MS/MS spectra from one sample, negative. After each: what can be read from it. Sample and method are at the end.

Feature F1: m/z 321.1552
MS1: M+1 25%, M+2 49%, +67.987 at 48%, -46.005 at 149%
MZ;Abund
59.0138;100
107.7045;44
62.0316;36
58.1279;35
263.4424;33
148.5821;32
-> Tentative composition C14H25O8-. Some main peaks are unassigned, so the spectrum may be mixed. It comes off at 836 s. Energy setting: 30.

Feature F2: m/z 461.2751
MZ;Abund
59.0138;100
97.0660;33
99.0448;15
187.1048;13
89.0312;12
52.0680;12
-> Formula candidates: C23H41O9- (65% of fragment height). Under C23H41O9-: main product ions: 99.0448 C5H7O2-, 97.0660 C6H9O-, 59.0138 C2H3O2-. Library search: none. The spectrum may be mixed. It comes off at 837 s. Energy setting: 30.

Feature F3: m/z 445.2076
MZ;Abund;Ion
59.0138;100;C2H3O2-
97.0660;18;C6H9O-
87.0084;18;C3H3O3-
436.2127;15;
339.4075;14;
401.9014;13;
79.9118;13;
92.9218;13;
-> Tentative composition C21H33O10-. A better scan would help confirm this. The spectrum may be mixed. It comes off at 837 s. Energy setting: 30.

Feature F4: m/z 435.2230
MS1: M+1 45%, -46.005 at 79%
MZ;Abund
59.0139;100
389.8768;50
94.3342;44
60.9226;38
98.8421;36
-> Tentative composition C20H35O10-. Some main peaks are unassigned, so the spectrum may be mixed. It comes off at 837 s. Energy setting: 30.

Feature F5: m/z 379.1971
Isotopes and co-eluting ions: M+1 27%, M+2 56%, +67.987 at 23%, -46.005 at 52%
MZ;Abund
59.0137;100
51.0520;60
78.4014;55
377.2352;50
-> Tentative composition C17H31O9-. A better scan would help confirm this. Some main peaks are unassigned, so the spectrum may be mixed. It comes off at 837 s. Energy setting: 30.

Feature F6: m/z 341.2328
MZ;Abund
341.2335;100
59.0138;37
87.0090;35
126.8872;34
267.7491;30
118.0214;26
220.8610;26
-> Tentative composition C19H33O5-. The spectrum may be mixed. It comes off at 838 s. Energy setting: 30.

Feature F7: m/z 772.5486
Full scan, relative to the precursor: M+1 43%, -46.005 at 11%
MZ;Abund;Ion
267.2330;100;C17H31O2-
772.5527;21;C42H79NO9P- precursor
267.2699;5;C18H35O-
268.2378;4;
281.2491;4;C18H33O2-
522.3188;4;C25H49NO8P-
-> Tentative composition C42H79NO9P-. It comes off at 837 s. Energy setting: 30.

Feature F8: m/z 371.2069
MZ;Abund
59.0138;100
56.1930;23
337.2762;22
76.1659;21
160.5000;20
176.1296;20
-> Composition C19H31O7-; not identified further. Some main peaks are unassigned, so the spectrum may be mixed. The spectrum may be mixed. It comes off at 836 s. Energy setting: 30.

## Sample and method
Sample origin: Caenorhabditis elegans
Instrument: Thermo Orbitrap ID-X Tribrid
Preparation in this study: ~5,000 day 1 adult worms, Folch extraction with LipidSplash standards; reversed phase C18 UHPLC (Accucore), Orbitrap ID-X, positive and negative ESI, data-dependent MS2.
Sample: genotype: osm-8(dr170) ptr-23(dr180) double mutant; medium: NGM plates with OP50, 51 mM NaCl; material: whole worms (day 1 adults); time: day 1 adult; method: negative mode lipidomics, C18
Study: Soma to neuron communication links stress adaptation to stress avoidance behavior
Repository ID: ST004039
